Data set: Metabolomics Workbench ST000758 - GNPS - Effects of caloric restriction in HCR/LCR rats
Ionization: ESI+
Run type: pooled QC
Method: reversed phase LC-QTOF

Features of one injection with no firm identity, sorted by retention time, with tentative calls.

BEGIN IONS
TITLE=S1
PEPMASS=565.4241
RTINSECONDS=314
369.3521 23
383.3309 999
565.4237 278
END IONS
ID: Formula candidates: C37H57O4+ 0.49.

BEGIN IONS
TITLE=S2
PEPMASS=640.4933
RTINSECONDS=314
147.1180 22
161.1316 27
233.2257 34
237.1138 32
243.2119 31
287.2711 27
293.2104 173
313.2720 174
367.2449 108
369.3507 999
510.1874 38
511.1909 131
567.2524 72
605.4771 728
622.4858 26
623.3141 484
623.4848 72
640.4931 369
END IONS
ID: Ion formula probably C40H66NO5+.
Annotated peaks: 293.2104: C18H29O3+ | 313.2720: C19H37O3+ | 369.3507: C27H45+ | 605.4771: C40H63NO3+• | 640.4931: C40H66NO5+ (precursor)

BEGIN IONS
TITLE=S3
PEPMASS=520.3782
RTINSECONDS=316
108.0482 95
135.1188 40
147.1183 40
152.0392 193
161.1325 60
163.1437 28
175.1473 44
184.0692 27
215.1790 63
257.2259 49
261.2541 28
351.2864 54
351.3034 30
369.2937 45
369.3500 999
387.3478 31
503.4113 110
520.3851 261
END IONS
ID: Ion formula probably C31H54NO3S+. Class: Steroids and steroid derivatives.
Annotated peaks: 108.0482: C3H10NOS+ | 161.1325: C12H17+ | 175.1473: C13H19+ | 215.1790: C16H23+ | 257.2259: C19H29+ | 369.3500: C27H45+ | 520.3851: C31H54NO3S+ (precursor)

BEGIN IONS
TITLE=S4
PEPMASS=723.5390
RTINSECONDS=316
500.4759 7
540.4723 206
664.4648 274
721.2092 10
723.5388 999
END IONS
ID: A weak lead: SM 34:2;O2, C39H77N2O6P, [M+Na]+.
Annotated peaks: 664.4648: C36H68NNaO6P+ (C3H9N lost) | 723.5388: C39H77N2NaO6P+ (precursor)

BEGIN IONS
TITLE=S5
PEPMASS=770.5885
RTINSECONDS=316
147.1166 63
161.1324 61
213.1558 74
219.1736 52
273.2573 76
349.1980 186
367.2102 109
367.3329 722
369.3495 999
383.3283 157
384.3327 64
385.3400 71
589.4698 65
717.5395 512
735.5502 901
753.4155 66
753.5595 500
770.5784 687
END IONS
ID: Small ions: 161.1324 C12H17+, 147.1166 C11H15+.

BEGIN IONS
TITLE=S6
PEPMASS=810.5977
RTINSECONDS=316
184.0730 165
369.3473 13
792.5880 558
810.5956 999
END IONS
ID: Ion formula probably C46H85NO8P+.
Annotated peaks: 184.0730: C5H15NO4P+ | 792.5880: C46H83NO7P+ (H2O lost) | 810.5956: C46H85NO8P+ (precursor)

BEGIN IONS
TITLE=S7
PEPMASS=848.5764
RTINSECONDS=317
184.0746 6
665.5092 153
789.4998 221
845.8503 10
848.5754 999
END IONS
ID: Likely the lipid PC 38:4;O (C46H84NO9P, [M+Na]+). A better scan would help confirm this.
Annotated peaks: 789.4998: C43H75NaO9P+ (C3H9N lost) | 848.5754: C46H84NNaO9P+ (precursor)

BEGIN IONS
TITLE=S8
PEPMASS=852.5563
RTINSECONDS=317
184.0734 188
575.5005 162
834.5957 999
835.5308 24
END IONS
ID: Composition C43H83NO13P+; not identified further. A better scan would help confirm this.

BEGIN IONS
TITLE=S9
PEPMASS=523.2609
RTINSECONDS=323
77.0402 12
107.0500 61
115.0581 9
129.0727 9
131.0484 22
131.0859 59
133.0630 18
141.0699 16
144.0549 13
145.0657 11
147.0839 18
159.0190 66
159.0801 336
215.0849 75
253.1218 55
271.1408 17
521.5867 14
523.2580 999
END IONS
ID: Small ions: 131.0859 C10H11+, 107.0500 C7H7O+.

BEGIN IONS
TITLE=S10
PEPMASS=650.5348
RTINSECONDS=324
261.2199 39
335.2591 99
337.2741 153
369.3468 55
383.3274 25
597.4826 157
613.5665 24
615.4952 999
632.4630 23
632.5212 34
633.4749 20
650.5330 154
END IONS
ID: C39H72NO6+; most likely C39H68O6 as [M+NH4]+. No structure assigned. Class: Glycerolipids.
Annotated peaks: 335.2591: C21H35O3+ | 337.2741: C21H37O3+ | 615.4952: C39H67O5+ (H2O + NH3 lost) | 650.5330: C39H72NO6+ (precursor)

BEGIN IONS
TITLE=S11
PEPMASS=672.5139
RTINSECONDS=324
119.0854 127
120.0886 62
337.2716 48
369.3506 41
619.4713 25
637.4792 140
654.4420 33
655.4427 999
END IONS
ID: Ion formula probably C39H71NNaO6+. This ion alone may not settle the call. Much of the strong signal is not assigned to this ion.

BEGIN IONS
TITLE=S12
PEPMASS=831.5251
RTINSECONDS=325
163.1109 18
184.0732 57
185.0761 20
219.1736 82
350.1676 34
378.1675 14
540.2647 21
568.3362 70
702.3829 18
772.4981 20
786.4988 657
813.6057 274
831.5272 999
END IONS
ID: Ion formula probably C46H81KO8P+. This ion alone may not settle the call.
Annotated peaks: 219.1736: C15H23O+ | 786.4988: C44H76KO7P+• | 831.5272: C46H81KO8P+ (precursor)

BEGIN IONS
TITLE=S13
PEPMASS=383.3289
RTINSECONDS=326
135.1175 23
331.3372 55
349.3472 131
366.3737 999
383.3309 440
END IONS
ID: Ion formula probably C27H43O+. The call may need more than this one scan. Much of the strong signal is not assigned to this ion.

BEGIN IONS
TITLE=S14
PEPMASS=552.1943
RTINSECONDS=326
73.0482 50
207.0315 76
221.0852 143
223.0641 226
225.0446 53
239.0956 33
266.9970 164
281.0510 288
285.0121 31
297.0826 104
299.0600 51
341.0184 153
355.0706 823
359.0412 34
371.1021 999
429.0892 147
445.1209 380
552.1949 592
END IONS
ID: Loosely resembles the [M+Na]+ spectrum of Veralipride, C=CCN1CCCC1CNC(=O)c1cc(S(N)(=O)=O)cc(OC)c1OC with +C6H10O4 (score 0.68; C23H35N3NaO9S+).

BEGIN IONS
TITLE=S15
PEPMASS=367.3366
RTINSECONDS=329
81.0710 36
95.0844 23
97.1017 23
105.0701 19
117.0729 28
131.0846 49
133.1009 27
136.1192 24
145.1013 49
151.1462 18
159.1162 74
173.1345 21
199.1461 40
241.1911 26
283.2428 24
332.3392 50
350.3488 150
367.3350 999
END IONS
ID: Ion formula probably C27H43+.
